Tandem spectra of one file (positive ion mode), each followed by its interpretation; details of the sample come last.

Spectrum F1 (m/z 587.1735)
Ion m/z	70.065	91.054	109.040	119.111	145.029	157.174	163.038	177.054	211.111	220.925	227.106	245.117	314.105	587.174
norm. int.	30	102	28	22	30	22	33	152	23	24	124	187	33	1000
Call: Small ions: 91.054 C7H7+, 70.065 C4H8N+. Formula: undetermined. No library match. Elutes at 209 s.

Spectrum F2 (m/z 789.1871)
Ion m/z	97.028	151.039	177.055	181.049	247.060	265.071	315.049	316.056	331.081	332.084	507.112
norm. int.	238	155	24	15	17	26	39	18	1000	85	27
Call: Ion formula probably C36H37O20+. Confidence 0.83. Elutes at 210 s.
Peak assignments: m/z 331.081 C17H15O7+ | m/z 151.039 C8H7O3+ | m/z 97.028 C5H5O2+

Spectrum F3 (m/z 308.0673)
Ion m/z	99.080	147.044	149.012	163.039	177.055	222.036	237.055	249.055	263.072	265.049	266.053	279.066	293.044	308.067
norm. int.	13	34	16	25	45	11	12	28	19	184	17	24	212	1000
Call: Small ions: 99.080 C6H11O+. Formula: undetermined. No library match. Elutes at 211 s.

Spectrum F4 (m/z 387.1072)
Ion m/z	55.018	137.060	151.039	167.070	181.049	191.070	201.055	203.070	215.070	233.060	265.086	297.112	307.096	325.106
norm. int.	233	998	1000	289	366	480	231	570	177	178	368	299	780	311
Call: Tentatively Dehydrodiferulic dilactone, COc1cc(C2OC(=O)C3C(c4ccc(O)c(OC)c4)OC(=O)C23)ccc1O or a related isomer (C20H18O8, [M+H]+). Confidence 0.51. Elutes at 211 s.
Ranked candidates for C20H18O8 [M+H]+: 11% Dehydrodiferulic dilactone, COc1cc(C2OC(=O)C3C(c4ccc(O)c(OC)c4)OC(=O)C23)ccc1O | 8% DCA-CC, COc1cc(C2Oc3c(OC)cc(C=CC(=O)O)cc3C2C(=O)O)ccc1O | 4% COc1cc(C=C2C(=O)OC(c3ccc(O)c(OC)c3)C2C(=O)O)ccc1O | 77% other
Peak assignments: m/z 325.106 C19H17O5+ (loss of CH2O3) | m/z 307.096 C19H15O4+ (loss of CH4O4) | m/z 297.112 C18H17O4+ (loss of C2H2O4) | m/z 265.086 C17H13O3+ (loss of C3H6O5) | m/z 233.060 C16H9O2+ (loss of C4H10O6) | m/z 215.070 C13H11O3+ (loss of C7H8O5) | m/z 203.070 C12H11O3+ (loss of C8H8O5) | m/z 201.055 C12H9O3+ (loss of C8H10O5) | m/z 191.070 C11H11O3+ (loss of C9H8O5) | m/z 181.049 C9H9O4+ | m/z 167.070 C9H11O3+ | m/z 151.039 C8H7O3+ | m/z 137.060 C8H9O2+ | m/z 55.018 C3H3O+

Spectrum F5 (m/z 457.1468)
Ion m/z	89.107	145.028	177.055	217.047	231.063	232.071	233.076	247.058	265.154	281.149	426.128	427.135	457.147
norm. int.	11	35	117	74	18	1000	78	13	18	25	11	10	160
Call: C22H26NaO9+; most likely C22H26O9 as [M+Na]+. No structure assigned. Confidence 0.89. Elutes at 212 s.
Ranked candidates for C22H26O9 [M+Na]+: 12% COc1cc(C(=O)C(CO)Oc2c(OC)cc(C=CCO)cc2OC)cc(OC)c1O (in silico) | 5% COc1cc(C(O)C(CO)Oc2c(OC)cc(C=CCO)cc2OC)cc2c1OCO2 (in silico) | 83% other
Peak assignments: m/z 457.147 C22H26NaO9+ precursor | m/z 232.071 C11H13NaO4+• | m/z 217.047 C10H10NaO4+ | m/z 177.055 C10H9O3+

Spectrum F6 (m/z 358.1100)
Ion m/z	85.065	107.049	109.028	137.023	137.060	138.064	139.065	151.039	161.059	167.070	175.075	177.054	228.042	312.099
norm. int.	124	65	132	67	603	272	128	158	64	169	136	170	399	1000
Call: Small ions: 109.028 C6H5O2+, 107.049 C7H7O+, 85.065 C5H9O+. Formula: undetermined. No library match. Elutes at 212 s.

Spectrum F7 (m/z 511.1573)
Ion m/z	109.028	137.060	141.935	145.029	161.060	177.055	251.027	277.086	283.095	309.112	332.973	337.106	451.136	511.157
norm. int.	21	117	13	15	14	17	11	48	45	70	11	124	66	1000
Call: Composition C25H28NaO10+; not identified further. This scan alone may not settle the call. Confidence 0.92. Elutes at 213 s.
Ranked candidates for C25H28O10 [M+Na]+: 14% Bipinnatin I, C=C(C(=O)OC)C1CC(OC(C)=O)C2=CC(CC3(C)OC3c3cc(C)c(o3)C1OC(C)=O)OC2=O | 86% other
Peak assignments: m/z 511.157 C25H28NaO10+ precursor | m/z 451.136 C23H24NaO8+ (loss of C2H4O2) | m/z 337.106 C20H17O5+ (loss of C5H11NaO5) | m/z 309.112 C19H17O4+ | m/z 277.086 C18H13O3+ | m/z 177.055 C10H9O3+ | m/z 161.060 C10H9O2+ | m/z 145.029 C9H5O2+ | m/z 137.060 C8H9O2+ | m/z 109.028 C6H5O2+

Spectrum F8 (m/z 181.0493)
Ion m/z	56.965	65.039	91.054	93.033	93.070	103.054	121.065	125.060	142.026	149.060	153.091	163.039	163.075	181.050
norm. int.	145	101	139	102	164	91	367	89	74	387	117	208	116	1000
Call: Composition C9H9O4+; not identified further. Confidence 1.00. Elutes at 214 s.
Peak assignments: m/z 181.050 C9H9O4+ precursor | m/z 163.039 C9H7O3+ (loss of H2O) | m/z 142.026 C6H6O4+• | m/z 125.060 C7H9O2+ (loss of C2O2) | m/z 103.054 C8H7+ (loss of CH2O4) | m/z 93.070 C7H9+ (loss of C2O4) | m/z 93.033 C6H5O+ (loss of C3H4O3) | m/z 91.054 C7H7+ (loss of C2H2O4) | m/z 65.039 C5H5+ (loss of C4H4O4)

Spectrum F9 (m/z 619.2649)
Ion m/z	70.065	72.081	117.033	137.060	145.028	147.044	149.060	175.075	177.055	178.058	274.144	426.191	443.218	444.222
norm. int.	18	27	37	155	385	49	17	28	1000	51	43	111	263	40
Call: Small ions: 137.060 C8H9O2+. Candidate ion formulas, none certain: C34H39N2O9+ (100% of fragment height). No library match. Elutes at 214 s.

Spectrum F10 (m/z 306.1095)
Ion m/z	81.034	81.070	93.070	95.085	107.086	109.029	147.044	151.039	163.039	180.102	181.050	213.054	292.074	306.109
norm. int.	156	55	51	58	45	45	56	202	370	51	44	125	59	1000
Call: Ion formula probably C17H17NNaO3+. This scan alone may not settle the call. Confidence 0.73. Elutes at 216 s.
Peak assignments: m/z 306.109 C17H17NNaO3+ precursor | m/z 213.054 C13H9O3+ (loss of C4H8NNa) | m/z 181.050 C10H8NNaO+• | m/z 180.102 C10H14NO2+ (loss of C7H3NaO) | m/z 163.039 C9H7O3+ (loss of C8H10NNa) | m/z 151.039 C8H7O3+ (loss of C9H10NNa) | m/z 147.044 C9H7O2+ (loss of C8H10NNaO) | m/z 109.029 C6H5O2+ (loss of C11H12NNaO) | m/z 107.086 C8H11+ (loss of C9H6NNaO3) | m/z 95.085 C7H11+ | m/z 93.070 C7H9+ | m/z 81.070 C6H9+ | m/z 81.034 C5H5O+

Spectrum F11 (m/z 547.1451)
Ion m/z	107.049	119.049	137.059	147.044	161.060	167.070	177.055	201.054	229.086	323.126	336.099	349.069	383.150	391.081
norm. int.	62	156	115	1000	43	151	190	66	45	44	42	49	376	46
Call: Ion formula probably C26H27O13+. This scan alone may not settle the call. Confidence 0.69. Elutes at 218 s.
Peak assignments: m/z 383.150 C22H23O6+ (loss of C4H4O7) | m/z 229.086 C14H13O3+ | m/z 201.054 C12H9O3+ | m/z 177.055 C10H9O3+ | m/z 167.070 C9H11O3+ | m/z 161.060 C10H9O2+ | m/z 147.044 C9H7O2+ | m/z 137.059 C8H9O2+ | m/z 119.049 C8H7O+ | m/z 107.049 C7H7O+

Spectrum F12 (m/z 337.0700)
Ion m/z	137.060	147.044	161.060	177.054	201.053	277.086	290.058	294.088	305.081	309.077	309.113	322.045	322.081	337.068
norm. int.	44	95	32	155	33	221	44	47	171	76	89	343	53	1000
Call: Small ions: 137.060 C8H9O2+. Candidate ion formulas, none certain: C11H17N2O8S+ (64% of fragment height). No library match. Elutes at 220 s.

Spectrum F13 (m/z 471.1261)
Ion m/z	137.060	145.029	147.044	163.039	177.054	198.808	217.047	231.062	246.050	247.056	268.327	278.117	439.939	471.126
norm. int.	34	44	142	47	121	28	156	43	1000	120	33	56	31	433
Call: C22H24NaO10+; most likely C22H24O10 as [M+Na]+. No structure assigned. Confidence 0.87. Elutes at 220 s.
Peak assignments: m/z 471.126 C22H24NaO10+ precursor | m/z 246.050 C11H11NaO5+• | m/z 231.062 C11H12NaO4+ | m/z 217.047 C10H10NaO4+ | m/z 177.054 C10H9O3+ | m/z 163.039 C9H7O3+ | m/z 147.044 C9H7O2+ | m/z 145.029 C9H5O2+

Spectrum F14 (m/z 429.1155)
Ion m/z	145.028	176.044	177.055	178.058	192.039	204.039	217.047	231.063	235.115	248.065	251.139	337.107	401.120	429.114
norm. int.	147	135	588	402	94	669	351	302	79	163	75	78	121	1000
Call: C20H22NaO9+; most likely C20H22O9 as [M+Na]+. No structure assigned. Confidence 0.90. Elutes at 221 s.
Ranked candidates for C20H22O9 [M+Na]+: 15% COc1cc(C(=O)C(CO)Oc2c(OC)cc(C=O)cc2OC)cc(OC)c1O (in silico) | 85% other
Peak assignments: m/z 429.114 C20H22NaO9+ precursor | m/z 401.120 C19H22NaO8+ (loss of CO) | m/z 337.107 C20H17O5+ (loss of H5NaO4) | m/z 248.065 C11H13NaO5+• | m/z 231.063 C11H12NaO4+ (loss of C9H10O5) | m/z 217.047 C10H10NaO4+ | m/z 204.039 C9H9NaO4+• | m/z 192.039 C8H9NaO4+• | m/z 177.055 C10H9O3+ | m/z 176.044 C8H9NaO3+• | m/z 145.028 C9H5O2+

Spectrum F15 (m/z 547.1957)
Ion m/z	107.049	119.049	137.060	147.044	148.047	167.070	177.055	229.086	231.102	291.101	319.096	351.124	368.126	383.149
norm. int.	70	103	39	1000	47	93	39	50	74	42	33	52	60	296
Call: C31H31O9+; most likely C31H30O9 as [M+H]+. No structure assigned. Confidence 0.75. Elutes at 221 s.
Peak assignments: m/z 383.149 C22H23O6+ (loss of C9H8O3) | m/z 351.124 C21H19O5+ (loss of C10H12O4) | m/z 291.101 C19H15O3+ | m/z 231.102 C14H15O3+ | m/z 229.086 C14H13O3+ | m/z 167.070 C9H11O3+ | m/z 147.044 C9H7O2+ | m/z 119.049 C8H7O+ | m/z 107.049 C7H7O+

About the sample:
Source given for the study: C57BL/6N
Acquired on: Q Exactive
This injection: latitude and longitude as deposited: 42.06 N, 87.67 W; extract: methanol-water (1:1); method: C18 reverse phase, positive mode, Q Exactive; time: pre sleep deprivation; material: rodent bedding
Title: ONR Primary - Stool
